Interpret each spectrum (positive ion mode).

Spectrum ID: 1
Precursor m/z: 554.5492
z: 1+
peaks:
55.053 | 9 [C4H7+]
57.070 | 100 [C4H9+]
58.072 | 6
67.053 | 4 [C5H7+]
69.069 | 6 [C5H9+]
70.065 | 25
71.085 | 33 [C5H11+]
73.026 | 7
85.101 | 9 [C6H13+]
88.074 | 30
95.086 | 5 [C7H11+]
102.092 | 5
106.083 | 5
//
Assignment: Ion formula probably C35H72NO3+. RT 177 s.

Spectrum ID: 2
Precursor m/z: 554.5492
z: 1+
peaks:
55.055 | 24 [C4H7+]
57.070 | 100 [C4H9+]
67.054 | 5 [C5H7+]
69.069 | 7 [C5H9+]
70.065 | 53
71.085 | 41 [C5H11+]
73.027 | 7 [C3H5O2+]
83.085 | 5 [C6H11+]
85.100 | 6 [C6H13+]
88.075 | 37
102.090 | 6
106.086 | 9
//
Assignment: Ion formula probably C35H72NO3+. RT 178 s.

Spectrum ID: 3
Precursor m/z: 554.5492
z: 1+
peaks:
55.053 | 12 [C4H7+]
57.070 | 100 [C4H9+]
58.065 | 7
67.053 | 14 [C5H7+]
70.065 | 63
71.085 | 35 [C5H11+]
73.029 | 4 [C3H5O2+]
83.086 | 5 [C6H11+]
85.101 | 8 [C6H13+]
88.075 | 36
89.079 | 5
95.085 | 11 [C7H11+]
102.090 | 6
//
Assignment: Ion formula probably C35H72NO3+. RT 179 s.

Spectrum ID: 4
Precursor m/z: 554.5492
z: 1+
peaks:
55.054 | 13 [C4H7+]
57.070 | 100 [C4H9+]
58.077 | 5
69.069 | 22 [C5H9+]
70.065 | 46
71.085 | 34 [C5H11+]
81.069 | 9 [C6H9+]
85.099 | 6 [C6H13+]
88.076 | 41
89.076 | 4
95.086 | 7 [C7H11+]
102.090 | 10
106.084 | 6
//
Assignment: Ion formula probably C35H72NO3+. RT 180 s.

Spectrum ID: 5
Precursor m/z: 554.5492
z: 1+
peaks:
55.053 | 11 [C4H7+]
57.069 | 100 [C4H9+]
58.064 | 5
58.074 | 8
65.038 | 5 [C5H5+]
69.068 | 7 [C5H9+]
70.065 | 44
71.085 | 30 [C5H11+]
72.087 | 5
73.029 | 8 [C3H5O2+]
83.085 | 4 [C6H11+]
85.101 | 9 [C6H13+]
88.075 | 39
95.084 | 5 [C7H11+]
102.089 | 6
105.068 | 13 [C8H9+]
106.084 | 5
//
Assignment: Ion formula probably C35H72NO3+. RT 183 s.

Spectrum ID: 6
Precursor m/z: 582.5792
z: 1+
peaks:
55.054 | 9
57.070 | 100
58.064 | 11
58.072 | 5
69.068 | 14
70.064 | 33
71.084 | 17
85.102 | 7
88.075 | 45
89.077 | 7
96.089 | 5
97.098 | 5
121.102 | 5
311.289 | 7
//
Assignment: Tentative formulas, best first: C37H76NO3+ (score 0.81, explains 70%). If right, neutral C37H75NO3, [M+H]+. Under C37H76NO3+: fragments: 121.102 C9H13+, 88.075 C4H10NO+, 85.102 C6H13+, 71.084 C5H11+, 70.064 C4H8N+, 58.064 C3H8N+, 57.070 C4H9+, 55.054 C4H7+. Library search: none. RT 184 s.

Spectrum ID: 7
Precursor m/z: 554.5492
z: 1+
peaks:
55.053 | 8 [C4H7+]
57.069 | 100 [C4H9+]
58.069 | 7
67.052 | 8
69.070 | 13 [C5H9+]
70.065 | 39
71.085 | 26 [C5H11+]
79.050 | 9
81.070 | 6 [C6H9+]
88.075 | 57
89.079 | 5
95.084 | 4 [C7H11+]
102.089 | 14
105.069 | 20 [C8H9+]
106.081 | 5
109.097 | 7
//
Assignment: Ion formula probably C35H72NO3+. RT 185 s.

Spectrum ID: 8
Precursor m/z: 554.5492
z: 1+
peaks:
55.054 | 7 [C4H7+]
57.070 | 100 [C4H9+]
67.052 | 4
69.070 | 8 [C5H9+]
70.064 | 43
71.085 | 19 [C5H11+]
85.100 | 14 [C6H13+]
88.074 | 35
95.087 | 6
102.094 | 4
105.070 | 8 [C8H9+]
106.086 | 6
//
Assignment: Ion formula probably C35H72NO3+. RT 186 s.

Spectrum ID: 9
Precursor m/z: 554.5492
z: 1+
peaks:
55.053 | 12 [C4H7+]
57.069 | 100 [C4H9+]
58.073 | 5
69.069 | 11 [C5H9+]
70.065 | 54
71.085 | 40 [C5H11+]
72.088 | 5
81.069 | 10 [C6H9+]
85.101 | 7 [C6H13+]
86.084 | 5
87.044 | 5 [C4H7O2+]
88.076 | 25
95.084 | 7 [C7H11+]
102.090 | 13
106.087 | 19
//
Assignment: Ion formula probably C35H72NO3+. RT 186 s.

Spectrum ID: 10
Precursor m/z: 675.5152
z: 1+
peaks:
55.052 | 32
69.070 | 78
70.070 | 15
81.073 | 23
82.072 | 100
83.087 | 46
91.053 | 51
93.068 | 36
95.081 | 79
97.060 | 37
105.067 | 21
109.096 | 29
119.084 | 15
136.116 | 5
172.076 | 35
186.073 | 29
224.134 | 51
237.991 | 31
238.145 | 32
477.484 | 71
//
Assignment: Fragments with one fitting formula: 69.070 C5H9+, 55.052 C4H7+. No formula scored well. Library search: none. RT 187 s.

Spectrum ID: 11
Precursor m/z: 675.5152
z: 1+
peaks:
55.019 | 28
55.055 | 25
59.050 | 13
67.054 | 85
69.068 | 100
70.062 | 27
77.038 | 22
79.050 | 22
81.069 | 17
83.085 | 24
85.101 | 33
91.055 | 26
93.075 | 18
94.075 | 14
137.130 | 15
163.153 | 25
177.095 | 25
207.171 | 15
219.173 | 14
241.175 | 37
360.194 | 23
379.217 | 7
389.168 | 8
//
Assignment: Fragments with one fitting formula: 163.153 C6H19N4O+, 85.101 C6H13+, 83.085 C6H11+, 69.068 C5H9+, 67.054 C5H7+, 59.050 C3H7O+, 55.055 C4H7+, 55.019 C3H3O+. No formula scored well. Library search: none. RT 187 s.

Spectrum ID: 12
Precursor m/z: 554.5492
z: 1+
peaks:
55.053 | 13 [C4H7+]
57.069 | 100 [C4H9+]
58.072 | 6
67.054 | 9 [C5H7+]
69.069 | 7 [C5H9+]
70.065 | 44
71.084 | 26 [C5H11+]
73.028 | 6 [C3H5O2+]
85.099 | 17 [C6H13+]
88.074 | 42
95.085 | 9 [C7H11+]
102.090 | 8
106.084 | 6
//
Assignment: Ion formula probably C35H72NO3+. RT 187 s.

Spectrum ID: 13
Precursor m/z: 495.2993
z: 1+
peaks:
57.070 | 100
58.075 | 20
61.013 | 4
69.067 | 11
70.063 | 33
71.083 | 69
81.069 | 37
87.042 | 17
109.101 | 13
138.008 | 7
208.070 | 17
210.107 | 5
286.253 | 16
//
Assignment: Ion formula C29H45NaO3P+; adduct and structure open. Another ion of the same compound would help confirm this. RT 189 s.

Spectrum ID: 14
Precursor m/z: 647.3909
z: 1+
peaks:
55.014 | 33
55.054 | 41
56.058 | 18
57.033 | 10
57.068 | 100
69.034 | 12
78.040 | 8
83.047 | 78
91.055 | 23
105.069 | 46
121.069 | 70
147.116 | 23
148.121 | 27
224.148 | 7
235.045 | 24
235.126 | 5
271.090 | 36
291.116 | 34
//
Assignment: Fragments with one fitting formula: 57.033 C3H5O+, 55.054 C4H7+. No formula scored well. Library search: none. RT 190 s.

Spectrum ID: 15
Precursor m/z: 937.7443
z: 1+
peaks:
55.053 | 100 [C4H7+]
57.069 | 35 [C4H9+]
67.055 | 16 [C5H7+]
69.069 | 77 [C5H9+]
71.083 | 9
79.055 | 11 [C6H7+]
81.068 | 38
82.073 | 16
83.044 | 12
83.084 | 34
93.068 | 22
95.084 | 82
97.101 | 64 [C7H13+]
99.077 | 13
105.067 | 11
107.086 | 23 [C8H11+]
109.099 | 37
119.085 | 13 [C9H11+]
121.099 | 18
123.116 | 17 [C9H15+]
133.099 | 36
135.112 | 10
137.130 | 12
147.117 | 13 [C11H15+]
203.182 | 12
273.100 | 9
321.242 | 33
322.235 | 19
337.273 | 13
626.863 | 9
639.483 | 23
653.272 | 10
657.493 | 14
657.517 | 12
658.518 | 9
659.497 | 11
//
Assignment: Ion formula probably C57H102NaO8+. RT 193 s.

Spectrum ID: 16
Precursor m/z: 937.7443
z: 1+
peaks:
55.055 | 61 [C4H7+]
56.055 | 16
57.032 | 11 [C3H5O+]
57.069 | 33 [C4H9+]
59.048 | 11 [C3H7O+]
67.054 | 67 [C5H7+]
68.055 | 15
69.069 | 89 [C5H9+]
71.086 | 21 [C5H11+]
81.069 | 100
83.084 | 13 [C6H11+]
87.079 | 19 [C5H11O+]
91.053 | 18
93.069 | 55 [C7H9+]
95.084 | 73
97.060 | 11
97.100 | 39 [C7H13+]
105.068 | 17
107.084 | 24
108.085 | 13
109.098 | 25
119.083 | 13
124.114 | 16
133.098 | 23
147.119 | 18
148.120 | 11
150.135 | 20
185.103 | 11
208.099 | 11
321.233 | 29
322.243 | 28
337.267 | 15 [C19H38NaO3+]
639.491 | 18
657.503 | 12
658.502 | 30
874.563 | 13
//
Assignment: Ion formula probably C57H102NaO8+. RT 193 s.

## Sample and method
Organism: Antarctic bacteria
MS platform: Agilent QTOF
Treatment: lipopolysaccharide (LPS)
Medium: IMA
Data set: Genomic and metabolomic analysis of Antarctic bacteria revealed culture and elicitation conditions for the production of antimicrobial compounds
